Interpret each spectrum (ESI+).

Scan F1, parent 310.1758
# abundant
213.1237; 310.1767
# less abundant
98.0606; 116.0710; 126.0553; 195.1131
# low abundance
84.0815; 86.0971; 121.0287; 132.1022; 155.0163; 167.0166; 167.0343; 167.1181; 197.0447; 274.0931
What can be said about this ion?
Likely Pro-Pro-Pro, O=C(O)C1CCCN1C(=O)C1CCCN1C(=O)C1CCCN1 or a close isomer (C15H23N3O4, [M+H]+). Confidence 0.75. Retention 29 s.
Peak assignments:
- m/z 84.0815 C5H10N+
- m/z 98.0606 C5H8NO+
- m/z 116.0710 C5H10NO2+ (loss of C10H14N2O2)
- m/z 126.0553 C6H8NO2+ (loss of C9H16N2O2)
- m/z 167.1181 C9H15N2O+ (loss of C6H9NO3)
- m/z 195.1131 C10H15N2O2+ (loss of C5H9NO2)
- m/z 213.1237 C10H17N2O3+ (loss of C5H7NO)
- m/z 310.1767 C15H24N3O4+ (precursor)
Ranked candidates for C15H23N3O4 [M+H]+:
- 75% Pro-Pro-Pro, O=C(O)C1CCCN1C(=O)C1CCCN1C(=O)C1CCCN1
- 25% other

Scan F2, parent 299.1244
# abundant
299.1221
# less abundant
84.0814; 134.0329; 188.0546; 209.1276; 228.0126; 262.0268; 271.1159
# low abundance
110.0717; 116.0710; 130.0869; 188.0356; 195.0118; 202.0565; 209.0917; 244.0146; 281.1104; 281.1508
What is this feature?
Fragments with one fitting formula: 130.0869 C6H12NO2+, 116.0710 C5H10NO2+, 84.0814 C5H10N+. No formula scored well. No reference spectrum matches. Retention 18 s.

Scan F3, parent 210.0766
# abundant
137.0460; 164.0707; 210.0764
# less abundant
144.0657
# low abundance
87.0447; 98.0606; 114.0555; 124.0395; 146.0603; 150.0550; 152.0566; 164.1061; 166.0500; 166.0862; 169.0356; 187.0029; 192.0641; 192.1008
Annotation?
Likely formula C10H11NO4 ([M+H]+, ion C10H12NO4+). Confidence 0.76. Retention 25 s.
Peak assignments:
- m/z 87.0447 C4H7O2+ (loss of C6H5NO2)
- m/z 98.0606 C5H8NO+ (loss of C5H4O3)
- m/z 114.0555 C5H8NO2+ (loss of C5H4O2)
- m/z 124.0395 C6H6NO2+ (loss of C4H6O2)
- m/z 144.0657 C6H10NO3+ (loss of C4H2O)
- m/z 146.0603 C9H8NO+ (loss of CH2O2 + H2O)
- m/z 150.0550 C8H8NO2+ (loss of C2H4O2)
- m/z 164.0707 C9H10NO2+ (loss of CH2O2)
- m/z 166.0500 C8H8NO3+ (loss of C2H4O)
- m/z 166.0862 C9H12NO2+ (loss of CO2)
- m/z 210.0764 C10H12NO4+ (precursor)

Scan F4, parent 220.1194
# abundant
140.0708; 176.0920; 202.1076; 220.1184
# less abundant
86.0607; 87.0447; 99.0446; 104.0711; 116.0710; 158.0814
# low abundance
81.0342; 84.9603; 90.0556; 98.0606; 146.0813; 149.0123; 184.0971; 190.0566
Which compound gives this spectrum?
Likely formula C9H17NO5 ([M+H]+, ion C9H18NO5+). Confidence 0.76. Retention 18 s.
Peak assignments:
- m/z 81.0342 C5H5O+ (loss of C4H13NO4)
- m/z 86.0607 C4H8NO+ (loss of C5H10O4)
- m/z 87.0447 C4H7O2+ (loss of C5H11NO3)
- m/z 90.0556 C3H8NO2+ (loss of C6H10O3)
- m/z 98.0606 C5H8NO+ (loss of C4H10O4)
- m/z 99.0446 C5H7O2+ (loss of C4H11NO3)
- m/z 104.0711 C4H10NO2+ (loss of C5H8O3)
- m/z 116.0710 C5H10NO2+ (loss of C4H8O3)
- m/z 140.0708 C7H10NO2+ (loss of C2H8O3)
- m/z 146.0813 C6H12NO3+ (loss of C3H6O2)
- m/z 158.0814 C7H12NO3+ (loss of C2H6O2)
- m/z 176.0920 C7H14NO4+ (loss of C2H4O)
- m/z 184.0971 C9H14NO3+ (loss of 2 H2O)
- m/z 202.1076 C9H16NO4+ (loss of H2O)
- m/z 220.1184 C9H18NO5+ (precursor)

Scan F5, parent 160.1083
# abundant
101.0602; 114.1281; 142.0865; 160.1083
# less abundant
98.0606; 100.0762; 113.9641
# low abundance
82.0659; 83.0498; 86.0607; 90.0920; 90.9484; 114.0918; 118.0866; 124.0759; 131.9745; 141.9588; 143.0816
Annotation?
Tentative composition C6H14N3O2+. Retention 29 s.

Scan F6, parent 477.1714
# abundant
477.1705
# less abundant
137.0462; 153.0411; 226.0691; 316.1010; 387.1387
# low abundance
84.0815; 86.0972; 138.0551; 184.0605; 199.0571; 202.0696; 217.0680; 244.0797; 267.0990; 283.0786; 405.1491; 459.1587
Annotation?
[M+Na]+ of C17H30N2O12; best candidate, uncertain: (G)(NAM)-None, CC(=O)NC1C(O)OC(CO)C(OC2OC(CO)C(O)C(O)C2N)C1OC(C)C(=O)O. Class: Organooxygen compounds. Confidence 0.56. Retention 26 s.
Peak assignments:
- m/z 84.0815 C5H10N+
- m/z 86.0972 C5H12N+
- m/z 138.0551 C7H8NO2+
- m/z 184.0605 C8H10NO4+
- m/z 202.0696 C6H13NNaO5+
- m/z 226.0691 C8H13NNaO5+
- m/z 244.0797 C8H15NNaO6+
- m/z 316.1010 C11H19NNaO8+ (loss of C6H11NO4)
- m/z 459.1587 C17H28N2NaO11+ (loss of H2O)
- m/z 477.1705 C17H30N2NaO12+ (precursor)
Ranked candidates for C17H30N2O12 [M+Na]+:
- 56% (G)(NAM)-None, CC(=O)NC1C(O)OC(CO)C(OC2OC(CO)C(O)C(O)C2N)C1OC(C)C(=O)O
- 6% (NAG)(MUR)-None, CC(=O)NC1C(OC2C(CO)OC(O)C(N)C2OC(C)C(=O)O)OC(CO)C(O)C1O
- 3% CC(=O)NC(C=O)C(OC(=O)C(C)OC1C(N)C(O)OC(CO)C1O)C(O)C(O)CO
- 35% other

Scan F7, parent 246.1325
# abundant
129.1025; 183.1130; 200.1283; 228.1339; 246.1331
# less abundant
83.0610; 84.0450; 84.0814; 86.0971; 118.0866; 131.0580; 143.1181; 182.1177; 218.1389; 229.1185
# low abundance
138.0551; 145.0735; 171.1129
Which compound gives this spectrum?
Tentative composition C11H20NO5+. A better scan would help confirm this. Confidence 0.89. Retention 27 s.
Peak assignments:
- m/z 84.0450 C4H6NO+ (loss of C7H14O4)
- m/z 84.0814 C5H10N+ (loss of C6H10O5)
- m/z 86.0971 C5H12N+ (loss of C6H8O5)
- m/z 118.0866 C5H12NO2+ (loss of C6H8O3)
- m/z 182.1177 C10H16NO2+ (loss of CH2O2 + H2O)
- m/z 200.1283 C10H18NO3+ (loss of CH2O2)
- m/z 218.1389 C10H20NO4+ (loss of CO)
- m/z 246.1331 C11H20NO5+ (precursor)

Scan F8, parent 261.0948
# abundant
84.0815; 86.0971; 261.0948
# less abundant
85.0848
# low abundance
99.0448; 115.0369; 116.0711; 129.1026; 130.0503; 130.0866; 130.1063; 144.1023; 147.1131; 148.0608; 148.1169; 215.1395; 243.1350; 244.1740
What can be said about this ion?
Fragments with one fitting formula: 130.0866 C6H12NO2+, 130.0503 C5H8NO3+, 129.1026 C6H13N2O+, 116.0711 C5H10NO2+, 99.0448 C5H7O2+, 86.0971 C5H12N+, 84.0815 C5H10N+. No formula scored well. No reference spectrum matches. Retention 24 s.

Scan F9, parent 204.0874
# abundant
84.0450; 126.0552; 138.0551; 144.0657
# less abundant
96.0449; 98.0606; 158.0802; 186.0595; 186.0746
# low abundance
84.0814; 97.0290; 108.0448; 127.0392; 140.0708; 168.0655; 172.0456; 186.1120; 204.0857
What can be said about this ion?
Likely N-acetylglucosamine, CC(=O)NC1C(O)OC(CO)C(O)C1O or a close isomer (C8H15NO6, [M+H-H2O]+). Class: Organooxygen compounds. Confidence 0.76. Retention 19 s.
Peak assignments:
- m/z 84.0450 C4H6NO+ (loss of C4H8O4)
- m/z 84.0814 C5H10N+ (loss of C3H4O5)
- m/z 96.0449 C5H6NO+ (loss of C3H8O4)
- m/z 97.0290 C5H5O2+ (loss of C3H9NO3)
- m/z 98.0606 C5H8NO+ (loss of C3H6O4)
- m/z 108.0448 C6H6NO+ (loss of C2H8O4)
- m/z 126.0552 C6H8NO2+ (loss of C2H6O3)
- m/z 127.0392 C6H7O3+ (loss of C2H7NO2)
- m/z 138.0551 C7H8NO2+ (loss of CH6O3)
- m/z 140.0708 C7H10NO2+ (loss of CH2O2 + H2O)
- m/z 144.0657 C6H10NO3+ (loss of C2H4O2)
- m/z 168.0655 C8H10NO3+ (loss of 2 H2O)
- m/z 204.0857 C8H14NO5+ (precursor)
Ranked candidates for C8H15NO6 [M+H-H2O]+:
- 22% N-acetylglucosamine, CC(=O)NC1C(O)OC(CO)C(O)C1O
- 5% N-Acetyl-D-Mannosamine, CC(=O)NC(C=O)C(O)C(O)C(O)CO
- 73% other

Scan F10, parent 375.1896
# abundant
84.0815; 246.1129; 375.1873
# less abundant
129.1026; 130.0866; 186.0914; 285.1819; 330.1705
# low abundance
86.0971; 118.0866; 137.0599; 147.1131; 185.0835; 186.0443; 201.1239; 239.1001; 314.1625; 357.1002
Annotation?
Fragments with one fitting formula: 147.1131 C6H15N2O2+, 130.0866 C6H12NO2+, 129.1026 C6H13N2O+, 86.0971 C5H12N+, 84.0815 C5H10N+. No formula scored well. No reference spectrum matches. Retention 21 s.

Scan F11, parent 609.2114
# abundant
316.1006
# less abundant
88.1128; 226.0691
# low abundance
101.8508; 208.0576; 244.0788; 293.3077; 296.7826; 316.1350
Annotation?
Likely N-Acetylmuramic Acid, CC(=O)NC1C(O)OC(CO)C(O)C1OC(C)C(=O)O or a close isomer (C11H19NO8, [2M+Na]+). Another ion of the same compound would help confirm this. Confidence 0.83. Retention 34 s.
Peak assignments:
- m/z 88.1128 C5H14N+
- m/z 226.0691 C8H13NNaO5+
- m/z 244.0788 C8H15NNaO6+
- m/z 316.1006 C11H19NNaO8+
- m/z 316.1350 C21H18NO2+

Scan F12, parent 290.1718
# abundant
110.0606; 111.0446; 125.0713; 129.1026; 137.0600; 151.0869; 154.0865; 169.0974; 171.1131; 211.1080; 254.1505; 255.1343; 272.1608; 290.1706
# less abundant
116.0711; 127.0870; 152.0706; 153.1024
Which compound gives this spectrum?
Losses from the precursor: H2O to 272.1608, H2O + NH3 to 255.1343, 2 H2O to 254.1505. Tentative formulas, best first: C12H24N3O5+ (100% of fragment height). The first would be C12H23N3O5 as [M+H]+. Under C12H24N3O5+: main product ions: 272.1608 C12H22N3O4+, 255.1343 C12H19N2O4+, 254.1505 C12H20N3O3+, 211.1080 C10H15N2O3+, 171.1131 C8H15N2O2+, 169.0974 C8H13N2O2+, 154.0865 C8H12NO2+, 153.1024 C8H13N2O+, 152.0706 C8H10NO2+, 151.0869 C8H11N2O+, 137.0600 C8H9O2+, 129.1026 C6H13N2O+, 127.0870 C6H11N2O+, 125.0713 C6H9N2O+, 116.0711 C5H10NO2+, 111.0446 C6H7O2+, 110.0606 C6H8NO+. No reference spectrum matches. Retention 24 s.

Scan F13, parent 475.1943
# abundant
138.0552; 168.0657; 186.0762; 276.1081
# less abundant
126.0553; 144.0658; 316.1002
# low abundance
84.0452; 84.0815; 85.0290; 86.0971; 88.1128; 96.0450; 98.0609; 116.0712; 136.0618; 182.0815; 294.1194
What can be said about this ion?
Fragments with one fitting formula: 144.0658 C6H10NO3+, 126.0553 C6H8NO2+, 84.0452 C4H6NO+. Tentative formulas, best first: C20H31N2O11+ (98% of fragment height). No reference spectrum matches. Retention 31 s.

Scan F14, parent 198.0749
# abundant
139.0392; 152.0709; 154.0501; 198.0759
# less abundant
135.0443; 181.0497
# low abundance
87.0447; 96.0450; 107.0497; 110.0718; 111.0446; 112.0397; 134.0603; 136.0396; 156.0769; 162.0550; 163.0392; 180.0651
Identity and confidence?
[M+H]+ of C9H11NO4; a weak lead is dopa, NC(Cc1ccc(O)c(O)c1)C(=O)O or something close to it. Confidence 0.52. Retention 23 s.
Peak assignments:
- m/z 107.0497 C7H7O+ (loss of C2H5NO3)
- m/z 111.0446 C6H7O2+ (loss of C3H5NO2)
- m/z 135.0443 C8H7O2+ (loss of CH5NO2)
- m/z 136.0396 C7H6NO2+ (loss of C2H6O2)
- m/z 139.0392 C7H7O3+ (loss of C2H5NO)
- m/z 152.0709 C8H10NO2+ (loss of CH2O2)
- m/z 154.0501 C7H8NO3+ (loss of C2H4O)
- m/z 163.0392 C9H7O3+ (loss of H2O + NH3)
- m/z 180.0651 C9H10NO3+ (loss of H2O)
- m/z 181.0497 C9H9O4+ (loss of NH3)
- m/z 198.0759 C9H12NO4+ (precursor)
Ranked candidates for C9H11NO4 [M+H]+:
- 46% dopa, NC(Cc1ccc(O)c(O)c1)C(=O)O
- 54% other

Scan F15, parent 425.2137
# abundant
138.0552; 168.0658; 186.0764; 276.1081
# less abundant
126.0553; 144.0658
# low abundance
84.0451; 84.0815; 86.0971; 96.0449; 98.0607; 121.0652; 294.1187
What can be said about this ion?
Fragments with one fitting formula: 144.0658 C6H10NO3+, 126.0553 C6H8NO2+, 84.0451 C4H6NO+. No formula scored well. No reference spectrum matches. Retention 30 s.

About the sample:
Species: Mus musculus
Acquired on: Q Exactive
Study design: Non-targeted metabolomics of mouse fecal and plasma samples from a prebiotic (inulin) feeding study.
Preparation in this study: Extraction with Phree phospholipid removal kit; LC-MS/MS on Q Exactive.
This injection: extract: Phree phospholipid removal kit; material: feces; treatment: inulin prebiotic
Dataset: Plasma and Fecal Samples
